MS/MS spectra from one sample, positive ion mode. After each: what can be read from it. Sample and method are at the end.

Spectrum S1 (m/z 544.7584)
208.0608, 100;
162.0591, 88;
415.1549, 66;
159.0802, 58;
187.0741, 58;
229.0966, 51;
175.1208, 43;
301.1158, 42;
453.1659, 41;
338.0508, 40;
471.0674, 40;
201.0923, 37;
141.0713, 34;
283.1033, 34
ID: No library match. No formula scored well. Low-mass fragments fit 159.0802 C11H11O+. tR 2.9 min.

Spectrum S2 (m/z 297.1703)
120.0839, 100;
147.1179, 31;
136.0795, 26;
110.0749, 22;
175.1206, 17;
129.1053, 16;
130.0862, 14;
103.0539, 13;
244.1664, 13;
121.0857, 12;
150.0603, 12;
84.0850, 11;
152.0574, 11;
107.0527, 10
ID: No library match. No formula scored well. Low-mass fragments fit 130.0862 C6H12NO2+, 103.0539 C8H7+. tR 3.0 min.

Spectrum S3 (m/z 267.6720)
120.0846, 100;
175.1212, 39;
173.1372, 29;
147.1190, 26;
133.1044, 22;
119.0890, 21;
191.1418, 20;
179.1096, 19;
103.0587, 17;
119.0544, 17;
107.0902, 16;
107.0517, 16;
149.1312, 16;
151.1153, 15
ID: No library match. No formula scored well. tR 3.1 min.

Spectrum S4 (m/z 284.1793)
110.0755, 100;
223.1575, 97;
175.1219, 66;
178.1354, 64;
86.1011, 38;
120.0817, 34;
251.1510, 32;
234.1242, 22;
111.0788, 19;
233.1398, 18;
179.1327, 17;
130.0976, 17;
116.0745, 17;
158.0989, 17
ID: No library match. No formula scored well. Low-mass fragments fit 130.0976 C5H12N3O+. tR 3.3 min.

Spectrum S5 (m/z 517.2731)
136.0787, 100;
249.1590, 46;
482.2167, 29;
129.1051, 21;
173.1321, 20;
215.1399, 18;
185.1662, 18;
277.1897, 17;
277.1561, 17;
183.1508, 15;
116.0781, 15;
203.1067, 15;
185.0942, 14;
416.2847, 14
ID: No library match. No formula scored well. tR 3.4 min.

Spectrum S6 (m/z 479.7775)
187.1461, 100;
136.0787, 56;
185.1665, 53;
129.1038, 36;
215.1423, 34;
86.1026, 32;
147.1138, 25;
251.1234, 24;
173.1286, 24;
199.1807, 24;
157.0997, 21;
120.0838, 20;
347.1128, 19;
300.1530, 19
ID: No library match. No formula scored well. Low-mass fragments fit 173.1286 C8H17N2O2+. tR 3.4 min.

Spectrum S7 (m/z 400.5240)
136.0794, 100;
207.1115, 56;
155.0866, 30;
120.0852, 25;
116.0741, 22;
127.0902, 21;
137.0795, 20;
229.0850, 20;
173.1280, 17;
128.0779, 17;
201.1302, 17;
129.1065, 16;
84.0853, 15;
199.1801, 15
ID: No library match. No formula scored well. tR 3.4 min.

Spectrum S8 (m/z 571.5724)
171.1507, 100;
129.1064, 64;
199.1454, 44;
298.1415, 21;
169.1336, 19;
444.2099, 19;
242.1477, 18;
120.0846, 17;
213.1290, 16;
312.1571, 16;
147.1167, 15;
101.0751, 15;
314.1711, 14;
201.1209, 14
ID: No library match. No formula scored well. Low-mass fragments fit 169.1336 C9H17N2O+, 147.1167 C11H15+. tR 3.6 min.

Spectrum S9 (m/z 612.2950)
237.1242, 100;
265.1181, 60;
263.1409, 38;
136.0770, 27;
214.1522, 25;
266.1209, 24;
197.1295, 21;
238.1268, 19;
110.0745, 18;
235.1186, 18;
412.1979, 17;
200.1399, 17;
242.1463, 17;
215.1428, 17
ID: Best ion formula, uncertain: C26H42N7O10+. The call may need more than this one scan. tR 3.7 min.
Assigned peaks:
  m/z 197.1295 C10H17N2O2+
  m/z 200.1399 C9H18N3O2+
  m/z 215.1428 C15H19O+
  m/z 237.1242 C12H17N2O3+
  m/z 242.1463 C6H20N5O5+
  m/z 265.1181 C13H17N2O4+
  m/z 412.1979 C20H30NO8+

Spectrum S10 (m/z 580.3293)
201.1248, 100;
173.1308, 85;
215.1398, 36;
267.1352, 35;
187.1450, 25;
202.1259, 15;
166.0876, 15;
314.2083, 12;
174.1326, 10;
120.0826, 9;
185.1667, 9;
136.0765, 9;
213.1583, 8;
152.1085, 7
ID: Best ion formula, uncertain: C28H46N5O8+. This scan alone may not settle the call. tR 3.9 min.

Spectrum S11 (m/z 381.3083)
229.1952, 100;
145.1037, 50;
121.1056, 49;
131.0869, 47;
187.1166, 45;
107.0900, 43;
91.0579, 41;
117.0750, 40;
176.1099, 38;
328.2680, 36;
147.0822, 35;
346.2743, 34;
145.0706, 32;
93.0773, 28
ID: Best ion formula, uncertain: C22H41N2O3+. The call may need more than this one scan. Some main peaks are unassigned, so the spectrum may be mixed. tR 4.7 min.

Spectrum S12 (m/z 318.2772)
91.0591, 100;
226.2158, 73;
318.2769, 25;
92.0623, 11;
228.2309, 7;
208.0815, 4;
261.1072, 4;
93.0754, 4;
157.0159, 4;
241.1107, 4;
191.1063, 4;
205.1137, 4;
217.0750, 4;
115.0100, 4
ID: Ion formula C21H36NO+; adduct and structure open. This scan alone may not settle the call. tR 5.2 min.

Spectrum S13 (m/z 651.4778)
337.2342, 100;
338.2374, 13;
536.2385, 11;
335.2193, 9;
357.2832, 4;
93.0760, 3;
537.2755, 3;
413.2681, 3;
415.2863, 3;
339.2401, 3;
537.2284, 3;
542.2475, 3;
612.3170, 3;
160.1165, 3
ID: Best ion formula, uncertain: C36H68NaO8+. Another ion of the same compound would help confirm this. tR 5.8 min.

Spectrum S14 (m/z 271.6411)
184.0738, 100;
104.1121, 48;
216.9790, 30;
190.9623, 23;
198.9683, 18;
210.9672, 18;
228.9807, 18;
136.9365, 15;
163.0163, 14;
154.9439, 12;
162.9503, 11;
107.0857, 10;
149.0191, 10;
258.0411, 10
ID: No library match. No formula scored well. tR 6.0 min.

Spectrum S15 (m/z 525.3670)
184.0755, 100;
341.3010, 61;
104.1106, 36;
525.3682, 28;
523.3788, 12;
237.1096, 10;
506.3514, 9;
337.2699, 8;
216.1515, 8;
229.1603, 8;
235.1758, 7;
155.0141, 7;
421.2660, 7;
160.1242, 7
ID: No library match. No formula scored well. tR 7.9 min.

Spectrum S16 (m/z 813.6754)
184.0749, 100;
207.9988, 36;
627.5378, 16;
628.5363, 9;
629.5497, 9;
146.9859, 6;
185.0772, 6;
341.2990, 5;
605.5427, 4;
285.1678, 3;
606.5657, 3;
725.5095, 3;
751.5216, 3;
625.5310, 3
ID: Best ion formula, uncertain: C47H94N2O6P+. This scan alone may not settle the call. tR 13.2 min.

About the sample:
Sample origin: Mus musculus
Acquired on: maXis 4G
Preparation in this study: Samples extracted with methanol-water (7:3) with sulfadimethoxine internal standard; reverse phase C18 LC-MS on a maXis qTOF, positive electrospray.
Sample: material: colon; extract: methanol-water (7:3); treatment: PLT bile acid gavage
Study: Bile acids gavage experiment
Tags: bile acids, mice
